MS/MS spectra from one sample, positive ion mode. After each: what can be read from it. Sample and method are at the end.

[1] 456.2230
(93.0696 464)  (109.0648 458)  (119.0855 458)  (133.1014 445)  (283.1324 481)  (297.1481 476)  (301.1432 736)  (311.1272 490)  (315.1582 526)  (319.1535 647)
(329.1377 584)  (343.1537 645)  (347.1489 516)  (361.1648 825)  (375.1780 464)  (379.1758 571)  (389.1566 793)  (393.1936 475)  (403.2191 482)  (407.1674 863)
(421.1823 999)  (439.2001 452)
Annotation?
Ion formula C22H34NO9+; adduct and structure open. Retention 453 s.
Peaks: 403.2191 C19H33NO8+•; 379.1758 C20H27O7+ (C2H7NO2 lost); 361.1648 C20H25O6+ (C2H9NO3 lost); 347.1489 C19H23O6+; 343.1537 C20H23O5+; 329.1377 C19H21O5+; 319.1535 C18H23O5+; 315.1582 C19H23O4+; 311.1272 C19H19O4+; 297.1481 C19H21O3+; 133.1014 C10H13+; 119.0855 C9H11+; 109.0648 C7H9O+; 93.0696 C7H9+

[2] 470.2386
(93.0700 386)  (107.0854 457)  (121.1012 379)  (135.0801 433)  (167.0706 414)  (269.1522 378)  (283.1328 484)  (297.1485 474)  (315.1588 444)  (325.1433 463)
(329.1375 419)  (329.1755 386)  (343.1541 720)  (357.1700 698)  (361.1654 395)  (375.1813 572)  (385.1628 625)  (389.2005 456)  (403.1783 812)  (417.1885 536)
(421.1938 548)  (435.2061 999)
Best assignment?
Likely formula C23H32O9 ([M+NH4]+, ion C23H36NO9+). Retention 445 s.
Peaks: 375.1813 C21H27O6+ (C2H9NO3 lost); 361.1654 C20H25O6+; 357.1700 C21H25O5+; 343.1541 C20H23O5+; 329.1755 C20H25O4+; 325.1433 C20H21O4+; 167.0706 C9H11O3+; 135.0801 C9H11O+; 121.1012 C9H13+; 107.0854 C8H11+; 93.0700 C7H9+

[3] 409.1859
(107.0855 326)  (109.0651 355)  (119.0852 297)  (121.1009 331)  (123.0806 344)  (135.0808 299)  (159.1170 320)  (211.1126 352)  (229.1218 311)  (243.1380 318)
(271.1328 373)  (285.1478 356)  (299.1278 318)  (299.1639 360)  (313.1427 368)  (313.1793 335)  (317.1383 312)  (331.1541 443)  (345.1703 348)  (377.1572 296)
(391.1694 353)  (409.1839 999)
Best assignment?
Likely formula C21H28O8 ([M+H]+, ion C21H29O8+). Retention 475 s.
Peaks: 409.1839 C21H29O8+ (precursor); 345.1703 C20H25O5+ (CH2O2 + H2O lost); 331.1541 C19H23O5+ (C2H6O3 lost); 317.1383 C18H21O5+ (C3H8O3 lost); 313.1793 C20H25O3+ (CH4O5 lost); 313.1427 C19H21O4+ (C2H8O4 lost); 299.1639 C19H23O3+; 299.1278 C18H19O4+; 285.1478 C18H21O3+; 271.1328 C17H19O3+; 243.1380 C16H19O2+; 229.1218 C15H17O2+; 211.1126 C15H15O+; 159.1170 C12H15+; 135.0808 C9H11O+; 123.0806 C8H11O+; 121.1009 C9H13+; 119.0852 C9H11+; 109.0651 C7H9O+; 107.0855 C8H11+

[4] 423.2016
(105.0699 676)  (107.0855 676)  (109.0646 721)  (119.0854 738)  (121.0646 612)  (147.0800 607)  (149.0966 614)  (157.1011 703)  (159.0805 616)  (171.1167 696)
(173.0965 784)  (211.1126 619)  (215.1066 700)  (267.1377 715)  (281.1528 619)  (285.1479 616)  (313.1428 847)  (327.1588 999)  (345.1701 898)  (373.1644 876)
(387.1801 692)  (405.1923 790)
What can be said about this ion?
Likely formula C22H30O8 ([M+H]+, ion C22H31O8+). A better scan would help confirm this. Retention 445 s.
Peaks: 405.1923 C22H29O7+ (H2O lost); 387.1801 C22H27O6+ (2 H2O lost); 373.1644 C21H25O6+ (CH6O2 lost); 345.1701 C20H25O5+ (C2H6O3 lost); 327.1588 C20H23O4+ (C2H8O4 lost); 313.1428 C19H21O4+; 285.1479 C18H21O3+; 281.1528 C19H21O2+; 215.1066 C14H15O2+; 211.1126 C15H15O+; 173.0965 C12H13O+; 171.1167 C13H15+; 159.0805 C11H11O+; 157.1011 C12H13+; 149.0966 C10H13O+; 147.0800 C10H11O+; 121.0646 C8H9O+; 119.0854 C9H11+; 109.0646 C7H9O+; 107.0855 C8H11+; 105.0699 C8H9+

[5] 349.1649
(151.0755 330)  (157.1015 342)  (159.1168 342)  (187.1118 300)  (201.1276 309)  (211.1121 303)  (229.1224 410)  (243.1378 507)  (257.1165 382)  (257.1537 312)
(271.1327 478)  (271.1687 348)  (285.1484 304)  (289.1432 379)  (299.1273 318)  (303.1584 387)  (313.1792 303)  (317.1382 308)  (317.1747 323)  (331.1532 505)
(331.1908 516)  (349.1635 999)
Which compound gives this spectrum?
Ion formula C19H25O6+; adduct and structure open. Retention 458 s.
Peaks: 349.1635 C19H25O6+ (precursor); 331.1532 C19H23O5+ (H2O lost); 317.1382 C18H21O5+ (CH4O lost); 303.1584 C18H23O4+ (CH2O2 lost); 299.1273 C18H19O4+ (CH6O2 lost); 289.1432 C17H21O4+ (C2H4O2 lost); 285.1484 C18H21O3+ (CH2O2 + H2O lost); 271.1687 C18H23O2+ (CH2O4 lost); 271.1327 C17H19O3+ (C2H6O3 lost); 257.1537 C17H21O2+ (C2H4O4 lost); 257.1165 C16H17O3+ (C3H8O3 lost); 243.1378 C16H19O2+; 229.1224 C15H17O2+; 211.1121 C15H15O+; 201.1276 C14H17O+; 187.1118 C13H15O+; 159.1168 C12H15+; 157.1015 C12H13+; 151.0755 C9H11O2+

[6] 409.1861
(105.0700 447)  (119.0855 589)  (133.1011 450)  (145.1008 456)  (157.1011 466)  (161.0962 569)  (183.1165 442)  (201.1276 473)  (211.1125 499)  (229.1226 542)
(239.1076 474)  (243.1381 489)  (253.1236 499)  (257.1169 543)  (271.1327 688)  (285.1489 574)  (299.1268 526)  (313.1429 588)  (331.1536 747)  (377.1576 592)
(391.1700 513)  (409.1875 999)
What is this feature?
Ion formula probably C21H29O8+. Retention 451 s.
Peaks: 409.1875 C21H29O8+ (precursor); 331.1536 C19H23O5+ (C2H6O3 lost); 313.1429 C19H21O4+ (C2H8O4 lost); 299.1268 C18H19O4+; 285.1489 C18H21O3+; 271.1327 C17H19O3+; 257.1169 C16H17O3+; 243.1381 C16H19O2+; 229.1226 C15H17O2+; 211.1125 C15H15O+; 201.1276 C14H17O+; 183.1165 C14H15+; 161.0962 C11H13O+; 157.1011 C12H13+; 145.1008 C11H13+; 133.1011 C10H13+; 119.0855 C9H11+; 105.0700 C8H9+

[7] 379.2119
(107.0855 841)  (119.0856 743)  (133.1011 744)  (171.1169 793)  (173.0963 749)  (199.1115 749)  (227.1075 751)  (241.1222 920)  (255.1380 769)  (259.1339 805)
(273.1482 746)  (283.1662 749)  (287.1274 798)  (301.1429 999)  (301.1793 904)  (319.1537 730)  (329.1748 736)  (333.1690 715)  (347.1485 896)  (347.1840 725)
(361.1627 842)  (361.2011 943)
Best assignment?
Likely formula C21H30O6 ([M+H]+, ion C21H31O6+). Retention 485 s.
Peaks: 361.2011 C21H29O5+ (H2O lost); 347.1840 C20H27O5+ (CH4O lost); 333.1690 C19H25O5+ (C2H6O lost); 329.1748 C20H25O4+ (CH6O2 lost); 319.1537 C18H23O5+ (C3H8O lost); 301.1793 C19H25O3+ (C2H6O3 lost); 301.1429 C18H21O4+ (C3H10O2 lost); 273.1482 C17H21O3+; 259.1339 C16H19O3+; 199.1115 C14H15O+; 173.0963 C12H13O+; 171.1169 C13H15+; 133.1011 C10H13+; 119.0856 C9H11+; 107.0855 C8H11+

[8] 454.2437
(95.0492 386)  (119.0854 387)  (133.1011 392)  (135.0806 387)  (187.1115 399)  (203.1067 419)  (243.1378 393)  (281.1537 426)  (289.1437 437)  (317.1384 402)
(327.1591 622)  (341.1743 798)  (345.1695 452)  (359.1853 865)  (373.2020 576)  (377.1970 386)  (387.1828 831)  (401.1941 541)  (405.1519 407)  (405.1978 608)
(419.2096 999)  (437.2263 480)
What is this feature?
Likely formula C23H32O8 ([M+NH4]+, ion C23H36NO8+). Retention 491 s.
Peaks: 377.1970 C21H29O6+ (C2H7NO2 lost); 373.2020 C22H29O5+ (CH7NO3 lost); 359.1853 C21H27O5+ (C2H9NO3 lost); 345.1695 C20H25O5+; 341.1743 C21H25O4+; 327.1591 C20H23O4+; 289.1437 C17H21O4+; 243.1378 C16H19O2+; 203.1067 C13H15O2+; 187.1115 C13H15O+; 135.0806 C9H11O+; 133.1011 C10H13+; 119.0854 C9H11+; 95.0492 C6H7O+

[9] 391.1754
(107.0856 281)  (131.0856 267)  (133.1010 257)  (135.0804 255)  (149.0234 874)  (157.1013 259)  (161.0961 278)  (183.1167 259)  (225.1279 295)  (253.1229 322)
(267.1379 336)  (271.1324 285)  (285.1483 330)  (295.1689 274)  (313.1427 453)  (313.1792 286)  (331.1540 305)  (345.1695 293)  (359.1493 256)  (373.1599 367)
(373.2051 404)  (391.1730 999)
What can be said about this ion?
Likely formula C21H26O7 ([M+H]+, ion C21H27O7+). Retention 457 s.
Peaks: 391.1730 C21H27O7+ (precursor); 359.1493 C20H23O6+ (CH4O lost); 345.1695 C20H25O5+ (CH2O2 lost); 331.1540 C19H23O5+ (C2H4O2 lost); 313.1792 C20H25O3+ (CH2O4 lost); 313.1427 C19H21O4+ (C2H6O3 lost); 295.1689 C20H23O2+ (CH4O5 lost); 285.1483 C18H21O3+; 271.1324 C17H19O3+; 267.1379 C18H19O2+; 253.1229 C17H17O2+; 225.1279 C16H17O+; 183.1167 C14H15+; 161.0961 C11H13O+; 157.1013 C12H13+; 149.0234 C8H5O3+; 135.0804 C9H11O+; 133.1010 C10H13+; 131.0856 C10H11+; 107.0856 C8H11+

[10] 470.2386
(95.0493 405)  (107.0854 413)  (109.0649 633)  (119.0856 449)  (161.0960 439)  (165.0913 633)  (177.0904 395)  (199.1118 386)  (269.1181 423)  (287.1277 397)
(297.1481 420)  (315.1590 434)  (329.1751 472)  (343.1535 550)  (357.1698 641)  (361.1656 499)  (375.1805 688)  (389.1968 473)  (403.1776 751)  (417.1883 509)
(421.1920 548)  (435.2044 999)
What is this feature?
Likely formula C23H32O9 ([M+NH4]+, ion C23H36NO9+). Retention 454 s.
Peaks: 389.1968 C22H29O6+ (CH7NO3 lost); 375.1805 C21H27O6+ (C2H9NO3 lost); 361.1656 C20H25O6+; 357.1698 C21H25O5+; 343.1535 C20H23O5+; 329.1751 C20H25O4+; 199.1118 C14H15O+; 177.0904 C11H13O2+; 165.0913 C10H13O2+; 161.0960 C11H13O+; 119.0856 C9H11+; 109.0649 C7H9O+; 107.0854 C8H11+; 95.0493 C6H7O+

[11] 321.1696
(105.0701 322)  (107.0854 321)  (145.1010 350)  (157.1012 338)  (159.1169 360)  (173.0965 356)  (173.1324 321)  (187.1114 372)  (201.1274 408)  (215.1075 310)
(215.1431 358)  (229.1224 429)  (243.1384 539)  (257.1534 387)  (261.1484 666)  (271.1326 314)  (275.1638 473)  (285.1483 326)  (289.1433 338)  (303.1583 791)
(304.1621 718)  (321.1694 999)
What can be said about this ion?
Likely formula C18H24O5 ([M+H]+, ion C18H25O5+). Retention 473 s.
Peaks: 321.1694 C18H25O5+ (precursor); 303.1583 C18H23O4+ (H2O lost); 289.1433 C17H21O4+ (CH4O lost); 285.1483 C18H21O3+ (2 H2O lost); 275.1638 C17H23O3+ (CH2O2 lost); 271.1326 C17H19O3+ (CH6O2 lost); 261.1484 C16H21O3+ (C2H4O2 lost); 257.1534 C17H21O2+ (CH2O2 + H2O lost); 243.1384 C16H19O2+ (C2H6O3 lost); 229.1224 C15H17O2+ (C3H8O3 lost); 215.1431 C15H19O+; 215.1075 C14H15O2+; 201.1274 C14H17O+; 187.1114 C13H15O+; 173.1324 C13H17+; 173.0965 C12H13O+; 159.1169 C12H15+; 157.1012 C12H13+; 145.1010 C11H13+; 107.0854 C8H11+; 105.0701 C8H9+

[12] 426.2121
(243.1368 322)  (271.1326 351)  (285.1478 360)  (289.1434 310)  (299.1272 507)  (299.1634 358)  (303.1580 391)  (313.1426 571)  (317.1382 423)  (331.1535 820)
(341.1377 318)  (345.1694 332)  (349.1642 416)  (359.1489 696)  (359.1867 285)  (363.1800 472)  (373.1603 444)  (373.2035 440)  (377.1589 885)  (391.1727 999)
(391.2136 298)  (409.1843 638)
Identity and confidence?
Likely formula C21H28O8 ([M+NH4]+, ion C21H32NO8+). Retention 462 s.
Peaks: 409.1843 C21H29O8+ (NH3 lost); 377.1589 C20H25O7+ (CH7NO lost); 363.1800 C20H27O6+ (CH5NO2 lost); 359.1489 C20H23O6+ (CH9NO2 lost); 349.1642 C19H25O6+ (C2H7NO2 lost); 345.1694 C20H25O5+ (CH7NO3 lost); 341.1377 C20H21O5+ (CH11NO3 lost); 331.1535 C19H23O5+ (C2H9NO3 lost); 317.1382 C18H21O5+; 313.1426 C19H21O4+; 303.1580 C18H23O4+; 299.1634 C19H23O3+; 299.1272 C18H19O4+; 289.1434 C17H21O4+; 285.1478 C18H21O3+

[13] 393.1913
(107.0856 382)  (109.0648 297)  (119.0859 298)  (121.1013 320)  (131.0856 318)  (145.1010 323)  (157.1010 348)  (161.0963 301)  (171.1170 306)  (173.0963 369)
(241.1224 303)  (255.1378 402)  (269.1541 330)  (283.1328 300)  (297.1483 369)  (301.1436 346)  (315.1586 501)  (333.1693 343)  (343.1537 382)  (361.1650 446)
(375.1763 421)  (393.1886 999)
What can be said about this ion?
Likely formula C21H28O7 ([M+H]+, ion C21H29O7+). Retention 509 s.
Peaks: 393.1886 C21H29O7+ (precursor); 361.1650 C20H25O6+ (CH4O lost); 343.1537 C20H23O5+ (CH6O2 lost); 333.1693 C19H25O5+ (C2H4O2 lost); 315.1586 C19H23O4+ (C2H6O3 lost); 301.1436 C18H21O4+ (C3H8O3 lost); 297.1483 C19H21O3+ (C2H8O4 lost); 283.1328 C18H19O3+; 269.1541 C18H21O2+; 255.1378 C17H19O2+; 241.1224 C16H17O2+; 173.0963 C12H13O+; 171.1170 C13H15+; 161.0963 C11H13O+; 157.1010 C12H13+; 145.1010 C11H13+; 131.0856 C10H11+; 121.1013 C9H13+; 119.0859 C9H11+; 109.0648 C7H9O+; 107.0856 C8H11+

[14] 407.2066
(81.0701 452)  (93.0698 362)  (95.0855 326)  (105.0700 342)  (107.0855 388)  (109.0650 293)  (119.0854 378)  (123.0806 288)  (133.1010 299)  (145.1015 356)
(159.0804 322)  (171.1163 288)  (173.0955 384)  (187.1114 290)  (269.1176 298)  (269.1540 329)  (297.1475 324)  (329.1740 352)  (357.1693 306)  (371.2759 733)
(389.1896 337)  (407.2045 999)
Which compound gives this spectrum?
Likely formula C22H30O7 ([M+H]+, ion C22H31O7+). Retention 514 s.
Peaks: 407.2045 C22H31O7+ (precursor); 357.1693 C21H25O5+ (CH6O2 lost); 329.1740 C20H25O4+ (C2H6O3 lost); 297.1475 C19H21O3+; 269.1540 C18H21O2+; 187.1114 C13H15O+; 173.0955 C12H13O+; 171.1163 C13H15+; 159.0804 C11H11O+; 145.1015 C11H13+; 133.1010 C10H13+; 123.0806 C8H11O+; 119.0854 C9H11+; 109.0650 C7H9O+; 107.0855 C8H11+; 105.0700 C8H9+; 95.0855 C7H11+; 93.0698 C7H9+; 81.0701 C6H9+

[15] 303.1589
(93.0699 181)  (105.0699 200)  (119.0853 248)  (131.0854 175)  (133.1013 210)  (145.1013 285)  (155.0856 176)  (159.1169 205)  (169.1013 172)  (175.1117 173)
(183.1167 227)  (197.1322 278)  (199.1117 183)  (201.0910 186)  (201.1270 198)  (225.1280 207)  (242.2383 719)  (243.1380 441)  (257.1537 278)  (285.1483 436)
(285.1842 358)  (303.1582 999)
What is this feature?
Ion formula C18H23O4+; adduct and structure open. Retention 523 s.
Peaks: 303.1582 C18H23O4+ (precursor); 285.1483 C18H21O3+ (H2O lost); 257.1537 C17H21O2+ (CH2O2 lost); 243.1380 C16H19O2+ (C2H4O2 lost); 225.1280 C16H17O+ (C2H6O3 lost); 201.1270 C14H17O+; 201.0910 C13H13O2+; 199.1117 C14H15O+; 197.1322 C15H17+; 183.1167 C14H15+; 175.1117 C12H15O+; 169.1013 C13H13+; 159.1169 C12H15+; 155.0856 C12H11+; 145.1013 C11H13+; 133.1013 C10H13+; 131.0854 C10H11+; 119.0853 C9H11+; 105.0699 C8H9+; 93.0699 C7H9+

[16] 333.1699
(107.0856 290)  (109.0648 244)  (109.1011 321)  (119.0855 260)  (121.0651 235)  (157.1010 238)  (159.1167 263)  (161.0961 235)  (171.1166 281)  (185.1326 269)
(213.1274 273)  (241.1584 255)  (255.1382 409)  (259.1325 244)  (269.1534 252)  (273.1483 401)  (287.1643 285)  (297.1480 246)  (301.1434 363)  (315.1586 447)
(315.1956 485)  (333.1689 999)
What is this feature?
Ion formula C19H25O5+; adduct and structure open. Retention 512 s.
Peaks: 333.1689 C19H25O5+ (precursor); 315.1586 C19H23O4+ (H2O lost); 301.1434 C18H21O4+ (CH4O lost); 297.1480 C19H21O3+ (2 H2O lost); 287.1643 C18H23O3+ (CH2O2 lost); 273.1483 C17H21O3+ (C2H4O2 lost); 269.1534 C18H21O2+ (CH2O2 + H2O lost); 259.1325 C16H19O3+ (C3H6O2 lost); 255.1382 C17H19O2+ (C2H6O3 lost); 241.1584 C17H21O+ (C2H4O4 lost); 213.1274 C15H17O+; 185.1326 C14H17+; 171.1166 C13H15+; 161.0961 C11H13O+; 159.1167 C12H15+; 157.1010 C12H13+; 121.0651 C8H9O+; 119.0855 C9H11+; 109.1011 C8H13+; 109.0648 C7H9O+; 107.0856 C8H11+

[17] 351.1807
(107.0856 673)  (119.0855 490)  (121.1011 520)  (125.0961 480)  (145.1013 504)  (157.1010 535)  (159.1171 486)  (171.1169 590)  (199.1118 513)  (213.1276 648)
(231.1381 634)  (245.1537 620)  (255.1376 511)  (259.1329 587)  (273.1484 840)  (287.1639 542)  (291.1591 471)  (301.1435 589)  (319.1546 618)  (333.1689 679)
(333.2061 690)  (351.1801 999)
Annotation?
Likely formula C19H26O6 ([M+H]+, ion C19H27O6+). Retention 493 s.
Peaks: 351.1801 C19H27O6+ (precursor); 333.1689 C19H25O5+ (H2O lost); 319.1546 C18H23O5+ (CH4O lost); 301.1435 C18H21O4+ (CH6O2 lost); 291.1591 C17H23O4+ (C2H4O2 lost); 287.1639 C18H23O3+ (CH2O2 + H2O lost); 273.1484 C17H21O3+ (C2H6O3 lost); 259.1329 C16H19O3+ (C3H8O3 lost); 255.1376 C17H19O2+ (C2H8O4 lost); 245.1537 C16H21O2+; 231.1381 C15H19O2+; 213.1276 C15H17O+; 199.1118 C14H15O+; 171.1169 C13H15+; 159.1171 C12H15+; 157.1010 C12H13+; 145.1013 C11H13+; 125.0961 C8H13O+; 121.1011 C9H13+; 119.0855 C9H11+; 107.0856 C8H11+

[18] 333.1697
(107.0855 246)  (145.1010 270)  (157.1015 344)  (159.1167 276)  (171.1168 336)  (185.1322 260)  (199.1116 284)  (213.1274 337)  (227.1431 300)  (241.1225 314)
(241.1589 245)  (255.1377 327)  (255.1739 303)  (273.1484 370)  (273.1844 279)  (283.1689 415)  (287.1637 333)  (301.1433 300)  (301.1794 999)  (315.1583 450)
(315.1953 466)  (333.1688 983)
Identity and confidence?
Ion formula C19H25O5+; adduct and structure open. Retention 489 s.
Peaks: 333.1688 C19H25O5+ (precursor); 315.1583 C19H23O4+ (H2O lost); 301.1433 C18H21O4+ (CH4O lost); 287.1637 C18H23O3+ (CH2O2 lost); 273.1484 C17H21O3+ (C2H4O2 lost); 255.1739 C18H23O+ (CH2O4 lost); 255.1377 C17H19O2+ (C2H6O3 lost); 241.1589 C17H21O+ (C2H4O4 lost); 241.1225 C16H17O2+ (C3H8O3 lost); 227.1431 C16H19O+; 213.1274 C15H17O+; 199.1116 C14H15O+; 185.1322 C14H17+; 171.1168 C13H15+; 159.1167 C12H15+; 157.1015 C12H13+; 145.1010 C11H13+; 107.0855 C8H11+

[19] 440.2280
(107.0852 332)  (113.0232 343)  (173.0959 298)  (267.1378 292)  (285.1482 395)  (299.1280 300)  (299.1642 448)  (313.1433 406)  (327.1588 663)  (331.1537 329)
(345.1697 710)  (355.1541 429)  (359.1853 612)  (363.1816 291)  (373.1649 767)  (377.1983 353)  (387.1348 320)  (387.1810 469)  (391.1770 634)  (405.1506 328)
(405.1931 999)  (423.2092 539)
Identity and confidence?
Ion formula C22H34NO8+; adduct and structure open. Retention 455 s.
Peaks: 387.1810 C22H27O6+ (2 H2O + NH3 lost); 373.1649 C21H25O6+ (CH9NO2 lost); 363.1816 C20H27O6+ (C2H7NO2 lost); 359.1853 C21H27O5+ (CH7NO3 lost); 355.1541 C21H23O5+ (CH11NO3 lost); 345.1697 C20H25O5+ (C2H9NO3 lost); 331.1537 C19H23O5+; 327.1588 C20H23O4+; 313.1433 C19H21O4+; 299.1642 C19H23O3+; 173.0959 C12H13O+; 113.0232 C5H5O3+; 107.0852 C8H11+

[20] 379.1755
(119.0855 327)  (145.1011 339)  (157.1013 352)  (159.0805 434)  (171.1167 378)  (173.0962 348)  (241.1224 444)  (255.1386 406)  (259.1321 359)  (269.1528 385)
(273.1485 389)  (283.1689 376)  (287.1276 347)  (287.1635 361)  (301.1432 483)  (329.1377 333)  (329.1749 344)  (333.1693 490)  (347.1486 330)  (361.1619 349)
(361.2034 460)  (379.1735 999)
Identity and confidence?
Likely formula C20H26O7 ([M+H]+, ion C20H27O7+). Retention 460 s.
Peaks: 379.1735 C20H27O7+ (precursor); 347.1486 C19H23O6+ (CH4O lost); 333.1693 C19H25O5+ (CH2O2 lost); 329.1377 C19H21O5+ (CH6O2 lost); 301.1432 C18H21O4+ (C2H6O3 lost); 287.1635 C18H23O3+ (C2H4O4 lost); 287.1276 C17H19O4+ (C3H8O3 lost); 283.1689 C19H23O2+ (CH4O5 lost); 273.1485 C17H21O3+; 269.1528 C18H21O2+; 259.1321 C16H19O3+; 255.1386 C17H19O2+; 241.1224 C16H17O2+; 173.0962 C12H13O+; 171.1167 C13H15+; 159.0805 C11H11O+; 157.1013 C12H13+; 145.1011 C11H13+; 119.0855 C9H11+

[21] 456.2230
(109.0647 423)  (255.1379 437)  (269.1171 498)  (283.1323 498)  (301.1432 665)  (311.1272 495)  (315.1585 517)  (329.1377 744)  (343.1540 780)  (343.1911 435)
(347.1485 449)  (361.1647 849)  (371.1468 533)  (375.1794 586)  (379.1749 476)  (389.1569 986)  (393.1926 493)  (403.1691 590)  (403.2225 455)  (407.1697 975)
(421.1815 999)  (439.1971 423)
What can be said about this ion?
Likely formula C22H30O9 ([M+NH4]+, ion C22H34NO9+). Retention 447 s.
Peaks: 439.1971 C22H31O9+ (NH3 lost); 407.1697 C21H27O8+ (CH7NO lost); 379.1749 C20H27O7+ (C2H7NO2 lost); 375.1794 C21H27O6+ (CH7NO3 lost); 361.1647 C20H25O6+ (C2H9NO3 lost); 347.1485 C19H23O6+; 343.1911 C21H27O4+; 343.1540 C20H23O5+; 329.1377 C19H21O5+; 315.1585 C19H23O4+; 311.1272 C19H19O4+; 109.0647 C7H9O+

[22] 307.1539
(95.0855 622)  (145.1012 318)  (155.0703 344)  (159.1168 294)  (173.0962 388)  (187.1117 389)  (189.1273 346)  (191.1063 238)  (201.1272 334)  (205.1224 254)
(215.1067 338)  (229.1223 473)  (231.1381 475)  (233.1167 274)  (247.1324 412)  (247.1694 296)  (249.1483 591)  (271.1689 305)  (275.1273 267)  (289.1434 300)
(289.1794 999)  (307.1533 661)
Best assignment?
Ion formula C17H23O5+; adduct and structure open. Retention 474 s.
Peaks: 307.1533 C17H23O5+ (precursor); 289.1434 C17H21O4+ (H2O lost); 275.1273 C16H19O4+ (CH4O lost); 249.1483 C15H21O3+ (C2H2O2 lost); 247.1324 C15H19O3+ (C2H4O2 lost); 233.1167 C14H17O3+ (C3H6O2 lost); 231.1381 C15H19O2+ (C2H4O3 lost); 229.1223 C15H17O2+ (C2H6O3 lost); 215.1067 C14H15O2+ (C3H8O3 lost); 205.1224 C13H17O2+; 201.1272 C14H17O+; 191.1063 C12H15O2+; 189.1273 C13H17O+; 187.1117 C13H15O+; 173.0962 C12H13O+; 159.1168 C12H15+; 155.0703 C8H11O3+; 145.1012 C11H13+; 95.0855 C7H11+

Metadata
Source given for the study: environmental samples
Acquired on: Q Exactive
Study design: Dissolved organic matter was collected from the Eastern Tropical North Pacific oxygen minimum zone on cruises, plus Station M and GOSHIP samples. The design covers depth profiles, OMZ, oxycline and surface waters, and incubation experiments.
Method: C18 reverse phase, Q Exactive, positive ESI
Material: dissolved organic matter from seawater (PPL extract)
Extract: solid phase extraction (PPL), methanol
Dataset: Lab ETNP 2017 and 2018
Keywords: DOM, marine metabolomes
